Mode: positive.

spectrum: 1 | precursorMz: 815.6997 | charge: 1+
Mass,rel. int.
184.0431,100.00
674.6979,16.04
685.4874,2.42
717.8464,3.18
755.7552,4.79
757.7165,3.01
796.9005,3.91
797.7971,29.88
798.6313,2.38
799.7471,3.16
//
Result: Best ion formula, uncertain: C47H96N2O6P+. Confidence 0.56. Elutes at 1494 s.

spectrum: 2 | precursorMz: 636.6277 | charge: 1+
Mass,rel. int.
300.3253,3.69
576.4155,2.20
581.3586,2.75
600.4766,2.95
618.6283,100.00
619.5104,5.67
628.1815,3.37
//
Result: Ion formula C41H82NO3+; adduct and structure open. Some main peaks are unassigned, so the spectrum may be mixed. Elutes at 1496 s.

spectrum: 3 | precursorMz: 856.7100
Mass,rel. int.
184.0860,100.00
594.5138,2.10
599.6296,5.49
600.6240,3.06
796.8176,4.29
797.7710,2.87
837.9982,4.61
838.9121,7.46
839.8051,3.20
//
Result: Best ion formula, uncertain: C50H99NO7P+. A better scan would help confirm this. Confidence 0.73. Elutes at 1500 s.

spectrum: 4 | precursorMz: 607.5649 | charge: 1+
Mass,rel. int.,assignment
95.0853,29.27,C7H11+
96.0885,0.99,
97.1009,15.36,C7H13+
98.1043,0.60,
109.1010,22.00,C8H13+
110.1043,1.16,
111.1167,9.87,C8H15+
123.1168,14.36,C9H15+
124.1203,0.73,
125.1324,2.26,C9H17+
137.1325,7.84,C10H17+
151.1482,3.48,C11H19+
165.1639,1.73,C12H21+
179.1795,1.36,C13H23+
193.1952,1.09,
249.2576,4.19,C18H33+
267.2682,14.37,C18H35O+
268.2716,1.86,
268.2978,0.67,
495.2668,1.92,
607.5656,100.00,C39H75O4+ (precursor)
//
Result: Ion formula C39H75O4+; adduct and structure open. Class: Glycerolipids. Confidence 1.00. Elutes at 1503 s.

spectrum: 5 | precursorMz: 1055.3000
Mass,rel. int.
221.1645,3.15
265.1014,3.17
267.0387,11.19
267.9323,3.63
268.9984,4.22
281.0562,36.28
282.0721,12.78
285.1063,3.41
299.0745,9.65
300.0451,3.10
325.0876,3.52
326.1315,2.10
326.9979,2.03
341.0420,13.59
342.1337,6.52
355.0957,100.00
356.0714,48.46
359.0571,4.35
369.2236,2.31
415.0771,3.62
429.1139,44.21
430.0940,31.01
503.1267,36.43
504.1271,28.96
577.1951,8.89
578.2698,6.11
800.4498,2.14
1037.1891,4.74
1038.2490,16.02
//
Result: Likely siloxane background ion. A better scan would help confirm this. Confidence 0.93. Elutes at 1508 s.

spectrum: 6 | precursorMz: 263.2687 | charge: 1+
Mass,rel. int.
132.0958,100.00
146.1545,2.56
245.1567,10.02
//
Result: Best ion formula, uncertain: C14H35N2O2+. A better scan would help confirm this. Some main peaks are unassigned, so the spectrum may be mixed. Elutes at 1518 s.

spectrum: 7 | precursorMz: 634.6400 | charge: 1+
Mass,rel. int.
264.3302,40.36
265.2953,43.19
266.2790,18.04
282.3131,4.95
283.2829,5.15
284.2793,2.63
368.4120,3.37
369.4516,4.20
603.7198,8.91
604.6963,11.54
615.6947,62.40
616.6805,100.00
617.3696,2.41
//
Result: Best ion formula, uncertain: C42H82NO2+. What was isolated is the M+2 isotope of that ion. Elutes at 1521 s.

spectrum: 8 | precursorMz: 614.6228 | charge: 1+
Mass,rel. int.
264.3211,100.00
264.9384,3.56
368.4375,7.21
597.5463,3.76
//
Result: Best ion formula, uncertain: C42H80NO+. This ion alone may not settle the call. Some main peaks are unassigned, so the spectrum may be mixed. Elutes at 1524 s.

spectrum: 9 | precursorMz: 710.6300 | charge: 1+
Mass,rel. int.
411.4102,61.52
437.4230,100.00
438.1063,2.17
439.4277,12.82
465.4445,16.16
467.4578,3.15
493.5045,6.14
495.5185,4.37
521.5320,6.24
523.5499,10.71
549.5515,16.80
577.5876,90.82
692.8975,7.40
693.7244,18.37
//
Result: Ion formula C43H84NO6+; adduct and structure open. A better scan would help confirm this. Elutes at 1525 s.

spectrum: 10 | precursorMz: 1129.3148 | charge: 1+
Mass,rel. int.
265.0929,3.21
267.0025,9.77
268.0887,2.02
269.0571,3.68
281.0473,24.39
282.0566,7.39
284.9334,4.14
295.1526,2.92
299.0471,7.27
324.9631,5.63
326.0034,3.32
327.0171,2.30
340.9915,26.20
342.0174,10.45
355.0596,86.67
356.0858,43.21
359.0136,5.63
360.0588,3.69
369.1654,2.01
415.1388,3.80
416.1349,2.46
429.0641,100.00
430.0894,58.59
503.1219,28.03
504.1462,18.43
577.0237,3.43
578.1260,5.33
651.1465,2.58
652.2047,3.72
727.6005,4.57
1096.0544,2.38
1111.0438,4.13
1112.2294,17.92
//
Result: Likely siloxane background ion. A better scan would help confirm this. Confidence 0.93. Elutes at 1530 s.

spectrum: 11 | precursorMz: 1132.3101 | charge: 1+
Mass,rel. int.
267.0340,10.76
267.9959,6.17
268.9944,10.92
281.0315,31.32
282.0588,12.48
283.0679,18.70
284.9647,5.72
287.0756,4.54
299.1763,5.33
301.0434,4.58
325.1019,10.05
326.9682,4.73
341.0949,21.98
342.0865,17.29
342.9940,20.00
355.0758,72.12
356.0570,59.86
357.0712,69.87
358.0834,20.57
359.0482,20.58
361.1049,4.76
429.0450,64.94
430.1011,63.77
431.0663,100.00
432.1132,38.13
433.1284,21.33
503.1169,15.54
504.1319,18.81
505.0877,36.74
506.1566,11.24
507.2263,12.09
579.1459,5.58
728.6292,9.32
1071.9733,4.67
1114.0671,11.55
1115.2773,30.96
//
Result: Likely siloxane background ion. A better scan would help confirm this. Confidence 0.93. Elutes at 1533 s.

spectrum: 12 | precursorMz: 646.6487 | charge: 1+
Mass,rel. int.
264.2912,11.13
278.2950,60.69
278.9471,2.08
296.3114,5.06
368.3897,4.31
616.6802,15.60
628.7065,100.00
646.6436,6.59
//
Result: Ion formula C43H84NO2+; adduct and structure open. A better scan would help confirm this. Some main peaks are unassigned, so the spectrum may be mixed. Elutes at 1536 s.

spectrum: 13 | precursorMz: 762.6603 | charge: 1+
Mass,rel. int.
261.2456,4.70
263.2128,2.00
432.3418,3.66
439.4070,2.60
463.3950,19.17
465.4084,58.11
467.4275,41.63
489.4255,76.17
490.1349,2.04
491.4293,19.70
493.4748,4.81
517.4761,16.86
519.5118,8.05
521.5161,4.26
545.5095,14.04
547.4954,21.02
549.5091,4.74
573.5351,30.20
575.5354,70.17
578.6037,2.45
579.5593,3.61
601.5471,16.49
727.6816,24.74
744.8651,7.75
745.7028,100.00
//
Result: Ion formula C47H88NO6+; adduct and structure open. A better scan would help confirm this. Elutes at 1537 s.

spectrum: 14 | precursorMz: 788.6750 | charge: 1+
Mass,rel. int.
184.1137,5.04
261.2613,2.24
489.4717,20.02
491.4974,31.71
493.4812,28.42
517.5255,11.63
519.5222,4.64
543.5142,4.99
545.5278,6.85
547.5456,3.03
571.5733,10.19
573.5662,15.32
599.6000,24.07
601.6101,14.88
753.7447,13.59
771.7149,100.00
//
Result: Ion formula C49H90NO6+; adduct and structure open. A better scan would help confirm this. Some main peaks are unassigned, so the spectrum may be mixed. Elutes at 1539 s.

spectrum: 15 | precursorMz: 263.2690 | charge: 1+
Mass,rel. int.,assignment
104.9920,3.01,
132.1382,100.00,C7H18NO+
//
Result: Best ion formula, uncertain: C14H35N2O2+. Confidence 0.74. Elutes at 1541 s.

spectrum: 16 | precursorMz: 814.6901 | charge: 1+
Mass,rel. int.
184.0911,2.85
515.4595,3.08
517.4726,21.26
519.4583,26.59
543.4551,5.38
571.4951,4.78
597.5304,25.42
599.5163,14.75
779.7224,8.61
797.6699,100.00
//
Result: Best ion formula, uncertain: C51H92NO6+. Elutes at 1544 s.

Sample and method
Mass spectrometer: LTQ Velos ETD
Preparation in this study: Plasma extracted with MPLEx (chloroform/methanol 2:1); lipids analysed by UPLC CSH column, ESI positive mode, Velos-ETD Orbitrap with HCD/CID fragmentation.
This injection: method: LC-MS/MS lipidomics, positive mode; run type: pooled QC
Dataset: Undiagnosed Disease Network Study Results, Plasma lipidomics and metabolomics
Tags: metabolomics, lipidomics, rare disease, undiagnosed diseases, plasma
